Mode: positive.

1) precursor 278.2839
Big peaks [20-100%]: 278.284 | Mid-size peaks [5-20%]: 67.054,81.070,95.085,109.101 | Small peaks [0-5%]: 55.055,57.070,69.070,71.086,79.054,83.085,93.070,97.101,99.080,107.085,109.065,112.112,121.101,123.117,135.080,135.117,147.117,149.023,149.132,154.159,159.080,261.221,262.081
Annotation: Likely formula C19H35N ([M+H]+, ion C19H36N+). It comes off at 5.8 min.
Annotated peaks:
- 55.055: C4H7+
- 57.070: C4H9+
- 67.054: C5H7+
- 69.070: C5H9+
- 71.086: C5H11+
- 79.054: C6H7+
- 81.070: C6H9+
- 83.085: C6H11+
- 93.070: C7H9+
- 95.085: C7H11+
- 97.101: C7H13+
- 107.085: C8H11+
- 109.101: C8H13+
- 112.112: C7H14N+
- 121.101: C9H13+
- 123.117: C9H15+
- 135.117: C10H15+
- 147.117: C11H15+
- 149.132: C11H17+
- 154.159: C10H20N+
- 278.284: C19H36N+ precursor
Chance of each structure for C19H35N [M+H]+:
- 277D 2,5-Pyrrolidine trans, C=CCCCCCCCC1CCC(CCCCC=C)N1: 15%
- not listed: 85%

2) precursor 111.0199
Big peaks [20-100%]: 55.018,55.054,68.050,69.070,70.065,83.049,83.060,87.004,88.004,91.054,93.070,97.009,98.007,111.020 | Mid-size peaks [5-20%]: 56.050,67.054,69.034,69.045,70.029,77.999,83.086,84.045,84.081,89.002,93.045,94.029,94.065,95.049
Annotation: By mass alone: 55.018 C3H3O+. It comes off at 6.0 min.

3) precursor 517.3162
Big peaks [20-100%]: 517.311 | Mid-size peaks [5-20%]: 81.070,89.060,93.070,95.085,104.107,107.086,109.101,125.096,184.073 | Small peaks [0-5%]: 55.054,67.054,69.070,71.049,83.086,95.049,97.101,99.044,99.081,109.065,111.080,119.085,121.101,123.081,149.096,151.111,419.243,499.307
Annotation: By mass alone: 151.111 C10H15O+, 149.096 C10H13O+, 125.096 C8H13O+, 123.081 C8H11O+, 121.101 C9H13+, 119.085 C9H11+, 111.080 C7H11O+, 109.101 C8H13+, 109.065 C7H9O+, 107.086 C8H11+, 104.107 C5H14NO+, 99.081 C6H11O+, 99.044 C5H7O2+, 97.101 C7H13+, 95.085 C7H11+, 95.049 C6H7O+, 93.070 C7H9+, 89.060 C4H9O2+, 83.086 C6H11+, 81.070 C6H9+, 71.049 C4H7O+, 69.070 C5H9+, 67.054 C5H7+, 55.054 C4H7+. Commonly read as 104.107 (choline), 89.060 (polyethylene glycol unit), though other structures fit. It comes off at 6.0 min.

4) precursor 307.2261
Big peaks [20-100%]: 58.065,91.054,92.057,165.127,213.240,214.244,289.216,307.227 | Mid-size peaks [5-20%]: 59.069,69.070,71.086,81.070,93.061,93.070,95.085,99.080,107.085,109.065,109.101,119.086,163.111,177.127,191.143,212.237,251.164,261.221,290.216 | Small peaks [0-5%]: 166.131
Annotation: Ion formula probably C19H31O3+. It comes off at 6.3 min.
Annotated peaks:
- 69.070: C5H9+
- 71.086: C5H11+
- 81.070: C6H9+
- 91.054: C7H7+
- 93.070: C7H9+
- 95.085: C7H11+
- 99.080: C6H11O+
- 107.085: C8H11+
- 109.065: C7H9O+
- 109.101: C8H13+
- 119.086: C9H11+
- 163.111: C11H15O+
- 165.127: C11H17O+
- 177.127: C12H17O+
- 191.143: C13H19O+
- 251.164: C15H23O3+
- 261.221: C18H29O+
- 289.216: C19H29O2+
- 307.227: C19H31O3+ precursor
Chance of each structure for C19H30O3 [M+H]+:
- 9-(3-methyl-5-pentylfuran-2-yl)non-8-enoic acid, CCCCCc1cc(C)c(C=CCCCCCCC(=O)O)o1: 31%
- not listed: 69%

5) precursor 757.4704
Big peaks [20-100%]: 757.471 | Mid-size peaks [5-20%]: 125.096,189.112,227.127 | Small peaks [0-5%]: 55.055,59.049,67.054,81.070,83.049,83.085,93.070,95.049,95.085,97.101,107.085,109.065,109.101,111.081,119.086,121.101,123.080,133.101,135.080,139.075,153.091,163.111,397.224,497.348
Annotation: Likely formula C38H70O13 ([M+Na]+, ion C38H70NaO13+). Another ion of the same compound would help confirm this. It comes off at 6.6 min.
Annotated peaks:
- 55.055: C4H7+
- 59.049: C3H7O+
- 67.054: C5H7+
- 81.070: C6H9+
- 83.049: C5H7O+
- 83.085: C6H11+
- 93.070: C7H9+
- 95.049: C6H7O+
- 95.085: C7H11+
- 97.101: C7H13+
- 107.085: C8H11+
- 109.065: C7H9O+
- 109.101: C8H13+
- 111.081: C7H11O+
- 119.086: C9H11+
- 121.101: C9H13+
- 123.080: C8H11O+
- 125.096: C8H13O+
- 133.101: C10H13+
- 135.080: C9H11O+
- 139.075: C8H11O2+
- 153.091: C9H13O2+
- 163.111: C11H15O+
- 189.112: C9H17O4+
- 227.127: C12H19O4+
- 497.348: C28H49O7+
- 757.471: C38H70NaO13+ precursor

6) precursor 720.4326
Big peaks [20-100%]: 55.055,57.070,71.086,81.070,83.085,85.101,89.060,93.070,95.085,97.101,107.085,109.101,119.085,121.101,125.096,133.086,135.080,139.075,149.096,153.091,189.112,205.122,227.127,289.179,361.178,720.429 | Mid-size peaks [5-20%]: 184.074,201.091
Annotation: Formula candidates: C39H62NO11+, score 0.26. By mass alone: 149.096 C10H13O+, 139.075 C8H11O2+, 135.080 C9H11O+, 133.086 C6H13O3+, 125.096 C8H13O+, 121.101 C9H13+, 119.085 C9H11+, 109.101 C8H13+, 107.085 C8H11+, 97.101 C7H13+, 95.085 C7H11+, 93.070 C7H9+, 89.060 C4H9O2+, 85.101 C6H13+, 83.085 C6H11+, 81.070 C6H9+, 71.086 C5H11+, 57.070 C4H9+, 55.055 C4H7+. Commonly read as 133.086 (polyethylene glycol unit), 89.060 (polyethylene glycol unit), though other structures fit. It comes off at 6.7 min.

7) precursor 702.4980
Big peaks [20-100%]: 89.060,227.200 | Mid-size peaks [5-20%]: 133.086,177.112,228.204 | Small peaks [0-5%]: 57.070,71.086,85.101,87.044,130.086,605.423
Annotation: Likely CCCCCCCCCCCC(=O)OCCOCCOCCOCCOCCOCCOCCOCCOCCOCCOCCO or a close isomer (C34H68O13, [M+NH4]+). It comes off at 6.9 min.
Annotated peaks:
- 57.070: C4H9+
- 71.086: C5H11+
- 89.060: C4H9O2+
- 133.086: C6H13O3+
- 177.112: C8H17O4+
- 227.200: C14H27O2+
Chance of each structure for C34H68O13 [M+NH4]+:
- CCCCCCCCCCCC(=O)OCCOCCOCCOCCOCCOCCOCCOCCOCCOCCOCCO: 74%
- not listed: 26%

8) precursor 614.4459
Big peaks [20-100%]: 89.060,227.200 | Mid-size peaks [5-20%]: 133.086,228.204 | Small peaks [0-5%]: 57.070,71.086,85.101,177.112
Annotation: Tentatively CCCCCCCCCCCC(=O)OCCOCCOCCOCCOCCOCCOCCOCCOCCO or a related isomer (C30H60O11, [M+NH4]+). Likely class: Fatty Acyls. It comes off at 6.9 min.
Annotated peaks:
- 89.060: C4H9O2+
- 133.086: C6H13O3+
- 177.112: C8H17O4+
- 227.200: C14H27O2+
Chance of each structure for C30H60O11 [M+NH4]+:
- CCCCCCCCCCCC(=O)OCCOCCOCCOCCOCCOCCOCCOCCOCCO: 61%
- not listed: 39%

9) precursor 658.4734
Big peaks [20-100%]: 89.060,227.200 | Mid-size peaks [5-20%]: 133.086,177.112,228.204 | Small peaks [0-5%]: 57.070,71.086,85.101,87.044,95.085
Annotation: Tentatively CCCCCCCCCCCC(=O)OCCOCCOCCOCCOCCOCCOCCOCCOCCOCCO or a related isomer (C32H64O12, [M+NH4]+). Likely class: Fatty Acyls. It comes off at 6.9 min.
Annotated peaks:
- 57.070: C4H9+
- 71.086: C5H11+
- 89.060: C4H9O2+
- 133.086: C6H13O3+
- 177.112: C8H17O4+
- 227.200: C14H27O2+
Chance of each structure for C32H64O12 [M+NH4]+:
- CCCCCCCCCCCC(=O)OCCOCCOCCOCCOCCOCCOCCOCCOCCOCCO: 68%
- not listed: 32%

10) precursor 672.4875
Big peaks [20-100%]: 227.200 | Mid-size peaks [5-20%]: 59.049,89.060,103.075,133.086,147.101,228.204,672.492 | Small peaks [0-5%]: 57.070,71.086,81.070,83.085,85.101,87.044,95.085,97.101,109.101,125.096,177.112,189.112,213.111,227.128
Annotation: Tentatively CCCCCCCCCCCC(=O)OCCOCCOCCOCCOCCOCCOCCOCCOCCOCCOC or a related isomer (C33H66O12, [M+NH4]+). Likely class: Fatty Acyls. It comes off at 7.4 min.
Annotated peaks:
- 59.049: C3H7O+
- 71.086: C5H11+
- 89.060: C4H9O2+
- 103.075: C5H11O2+
- 133.086: C6H13O3+
- 147.101: C7H15O3+
- 227.200: C14H27O2+
- 672.492: C33H70NO12+ precursor
Chance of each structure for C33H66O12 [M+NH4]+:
- CCCCCCCCCCCC(=O)OCCOCCOCCOCCOCCOCCOCCOCCOCCOCCOC: 69%
- not listed: 31%

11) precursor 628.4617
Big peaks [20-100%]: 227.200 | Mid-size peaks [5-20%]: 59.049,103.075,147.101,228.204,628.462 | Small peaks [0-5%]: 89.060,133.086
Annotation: Tentatively CCCCCCCCCCCC(=O)OCCOCCOCCOCCOCCOCCOCCOCCOCCOC or a related isomer (C31H62O11, [M+NH4]+). It comes off at 7.4 min.
Annotated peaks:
- 59.049: C3H7O+
- 89.060: C4H9O2+
- 103.075: C5H11O2+
- 147.101: C7H15O3+
- 227.200: C14H27O2+
- 628.462: C31H66NO11+ precursor
Chance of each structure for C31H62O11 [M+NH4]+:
- CCCCCCCCCCCC(=O)OCCOCCOCCOCCOCCOCCOCCOCCOCCOC: 65%
- not listed: 35%

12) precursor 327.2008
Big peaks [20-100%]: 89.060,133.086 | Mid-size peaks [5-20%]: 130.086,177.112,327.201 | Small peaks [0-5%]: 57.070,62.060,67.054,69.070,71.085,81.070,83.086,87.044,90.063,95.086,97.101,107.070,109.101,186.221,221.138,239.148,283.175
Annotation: Likely heptaethylene glycol, OCCOCCOCCOCCOCCOCCOCCO or a close isomer (C14H30O8, [M+H]+). It comes off at 7.6 min.
Annotated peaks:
- 57.070: C4H9+
- 81.070: C6H9+
- 89.060: C4H9O2+
- 95.086: C7H11+
- 133.086: C6H13O3+
- 177.112: C8H17O4+
- 327.201: C14H31O8+ precursor
Chance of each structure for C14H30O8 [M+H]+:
- heptaethylene glycol, OCCOCCOCCOCCOCCOCCOCCO: 33%
- not listed: 67%

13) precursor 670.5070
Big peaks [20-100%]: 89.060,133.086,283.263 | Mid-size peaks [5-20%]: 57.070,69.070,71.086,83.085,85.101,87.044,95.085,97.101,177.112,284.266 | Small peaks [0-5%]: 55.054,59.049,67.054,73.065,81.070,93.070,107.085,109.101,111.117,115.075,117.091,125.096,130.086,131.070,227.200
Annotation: Likely CCCCCCCCCCCCCCCC(=O)OCCOCCOCCOCCOCCOCCOCCOCCOCCO or a close isomer (C34H68O11, [M+NH4]+). Likely class: Fatty Acyls. It comes off at 8.4 min.
Annotated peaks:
- 57.070: C4H9+
- 69.070: C5H9+
- 71.086: C5H11+
- 81.070: C6H9+
- 83.085: C6H11+
- 85.101: C6H13+
- 87.044: C4H7O2+
- 89.060: C4H9O2+
- 95.085: C7H11+
- 97.101: C7H13+
- 133.086: C6H13O3+
- 177.112: C8H17O4+
- 283.263: C18H35O2+
Chance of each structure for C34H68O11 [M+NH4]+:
- CCCCCCCCCCCCCCCC(=O)OCCOCCOCCOCCOCCOCCOCCOCCOCCO: 73%
- not listed: 27%

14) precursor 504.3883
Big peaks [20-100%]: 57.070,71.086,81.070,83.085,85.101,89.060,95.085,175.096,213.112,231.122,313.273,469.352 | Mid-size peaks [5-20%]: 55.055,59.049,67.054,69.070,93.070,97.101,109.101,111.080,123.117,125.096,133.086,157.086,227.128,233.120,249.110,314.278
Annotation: Ion formula probably C27H54NO7+. It comes off at 8.4 min.
Annotated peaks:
- 55.055: C4H7+
- 57.070: C4H9+
- 59.049: C3H7O+
- 67.054: C5H7+
- 69.070: C5H9+
- 71.086: C5H11+
- 81.070: C6H9+
- 83.085: C6H11+
- 85.101: C6H13+
- 93.070: C7H9+
- 95.085: C7H11+
- 97.101: C7H13+
- 109.101: C8H13+
- 111.080: C7H11O+
- 123.117: C9H15+
- 125.096: C8H13O+
- 157.086: C8H13O3+
- 175.096: C8H15O4+
- 213.112: C11H17O4+
- 227.128: C12H19O4+
- 231.122: C11H19O5+
- 313.273: C19H37O3+
- 469.352: C27H49O6+

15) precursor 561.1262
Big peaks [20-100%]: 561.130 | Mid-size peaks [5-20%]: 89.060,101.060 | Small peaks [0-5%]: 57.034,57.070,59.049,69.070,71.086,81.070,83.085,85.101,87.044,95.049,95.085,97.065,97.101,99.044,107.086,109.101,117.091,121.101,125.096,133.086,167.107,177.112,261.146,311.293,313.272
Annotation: Formula candidates: C23H29O14S+, score 0.23. By mass alone: 167.107 C10H15O2+, 133.086 C6H13O3+, 125.096 C8H13O+, 121.101 C9H13+, 117.091 C6H13O2+, 109.101 C8H13+, 107.086 C8H11+, 101.060 C5H9O2+, 99.044 C5H7O2+, 97.101 C7H13+, 97.065 C6H9O+, 95.085 C7H11+, 95.049 C6H7O+, 89.060 C4H9O2+, 87.044 C4H7O2+, 85.101 C6H13+, 83.085 C6H11+, 81.070 C6H9+, 71.086 C5H11+, 69.070 C5H9+, 59.049 C3H7O+, 57.070 C4H9+, 57.034 C3H5O+. Commonly read as 133.086 (polyethylene glycol unit), 89.060 (polyethylene glycol unit), though other structures fit. It comes off at 8.5 min.

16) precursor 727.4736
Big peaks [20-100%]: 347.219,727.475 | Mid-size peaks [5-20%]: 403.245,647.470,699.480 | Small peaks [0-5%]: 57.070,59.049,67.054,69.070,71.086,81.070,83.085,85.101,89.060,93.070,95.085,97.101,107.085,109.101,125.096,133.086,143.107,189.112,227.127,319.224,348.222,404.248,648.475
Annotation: Mass differences fit CO to 699.480. By mass alone: 143.107 C8H15O2+, 133.086 C6H13O3+, 125.096 C8H13O+, 109.101 C8H13+, 107.085 C8H11+, 97.101 C7H13+, 95.085 C7H11+, 93.070 C7H9+, 89.060 C4H9O2+, 85.101 C6H13+, 83.085 C6H11+, 81.070 C6H9+, 71.086 C5H11+, 69.070 C5H9+, 67.054 C5H7+, 59.049 C3H7O+, 57.070 C4H9+. It comes off at 8.5 min.

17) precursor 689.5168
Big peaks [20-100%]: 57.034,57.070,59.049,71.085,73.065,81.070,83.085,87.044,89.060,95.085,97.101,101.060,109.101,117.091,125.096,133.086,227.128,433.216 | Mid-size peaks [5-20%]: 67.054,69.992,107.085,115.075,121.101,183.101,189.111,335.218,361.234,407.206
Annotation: Likely formula C36H74O10 ([M+Na]+, ion C36H74NaO10+). Likely class: Organooxygen compounds. Another ion of the same compound would help confirm this. It comes off at 9.4 min.
Annotated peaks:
- 57.034: C3H5O+
- 57.070: C4H9+
- 59.049: C3H7O+
- 67.054: C5H7+
- 71.085: C5H11+
- 73.065: C4H9O+
- 81.070: C6H9+
- 83.085: C6H11+
- 87.044: C4H7O2+
- 95.085: C7H11+
- 97.101: C7H13+
- 101.060: C5H9O2+
- 107.085: C8H11+
- 109.101: C8H13+
- 115.075: C6H11O2+
- 117.091: C6H13O2+
- 121.101: C9H13+
- 125.096: C8H13O+
- 183.101: C10H15O3+
- 189.111: C9H17O4+
- 227.128: C12H19O4+

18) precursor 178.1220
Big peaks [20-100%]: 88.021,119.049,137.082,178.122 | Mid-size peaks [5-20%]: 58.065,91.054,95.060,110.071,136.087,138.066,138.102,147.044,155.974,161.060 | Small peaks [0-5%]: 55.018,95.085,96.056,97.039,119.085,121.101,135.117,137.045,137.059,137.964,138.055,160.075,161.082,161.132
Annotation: Likely formula C11H16NO ([M]+, ion C11H16NO+). It comes off at 9.4 min.

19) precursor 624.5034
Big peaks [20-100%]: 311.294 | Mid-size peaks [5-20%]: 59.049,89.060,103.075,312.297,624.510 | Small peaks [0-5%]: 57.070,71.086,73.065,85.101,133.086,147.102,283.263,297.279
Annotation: Tentatively CCCCCCCCCCCCCCCCCC(=O)OCCOCCOCCOCCOCCOCCOCCOC or a related isomer (C33H66O9, [M+NH4]+). Likely class: Fatty Acyls. It comes off at 9.4 min.
Annotated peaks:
- 59.049: C3H7O+
- 71.086: C5H11+
- 103.075: C5H11O2+
- 311.294: C20H39O2+
- 624.510: C33H70NO9+ precursor
Chance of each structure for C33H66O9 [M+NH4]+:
- CCCCCCCCCCCCCCCCCC(=O)OCCOCCOCCOCCOCCOCCOCCOC: 68%
- not listed: 32%

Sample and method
Source given for the study: built environment
MS platform: Q Exactive
Study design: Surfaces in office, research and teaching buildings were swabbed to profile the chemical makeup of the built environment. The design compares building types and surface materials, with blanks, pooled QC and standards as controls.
Sample: material: rubber surface swab; extract: 50% ethanol; setting: teaching building; method: C18 positive ESI Q Exactive Plus; surface location: floor_by_exit
Dataset: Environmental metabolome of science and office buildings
Tags: built environment
